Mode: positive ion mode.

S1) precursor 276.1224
157.050   1.000
276.122   0.692 (C13H19NNaO4+ precursor)
130.066   0.521 (C9H8N+ (loss of C4H11NaO4))
146.060   0.147 (C9H8NO+ (loss of C4H11NaO3))
133.050   0.086 (C5H9O4+ (loss of C8H10NNa))
131.069   0.054
158.053   0.044
129.019   0.042 (C5H5O4+ (loss of C8H14NNa))
105.019   0.028
185.045   0.024
157.014   0.023
115.040   0.022
247.123   0.022
Annotation: Ion formula probably C13H19NNaO4+. (p = 0.63). Elutes at 528 s.

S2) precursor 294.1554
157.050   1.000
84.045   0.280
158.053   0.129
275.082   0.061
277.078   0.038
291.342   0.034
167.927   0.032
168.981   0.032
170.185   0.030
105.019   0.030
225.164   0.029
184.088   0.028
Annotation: Ion formula C12H24NO7+; adduct and structure open. Likely class: Carboxylic acids and derivatives. A better scan would help confirm this. (p = 0.98). Elutes at 530 s.

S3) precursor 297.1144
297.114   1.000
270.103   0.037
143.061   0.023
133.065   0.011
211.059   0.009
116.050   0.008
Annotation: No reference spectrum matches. No formula scored well. Precursor loses HCN to 270.103. By mass alone: 143.061 C9H7N2+, 116.050 C8H6N+. Elutes at 534 s.

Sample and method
Organism: Homo sapiens
Acquired on: Q Exactive
Study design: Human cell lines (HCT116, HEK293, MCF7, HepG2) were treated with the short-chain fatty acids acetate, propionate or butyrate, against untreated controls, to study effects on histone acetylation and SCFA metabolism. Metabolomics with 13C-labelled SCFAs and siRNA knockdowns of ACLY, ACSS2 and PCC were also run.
Sample metadata: material: cultured cells; time: 0.16 h; treatment: Butyrate
Data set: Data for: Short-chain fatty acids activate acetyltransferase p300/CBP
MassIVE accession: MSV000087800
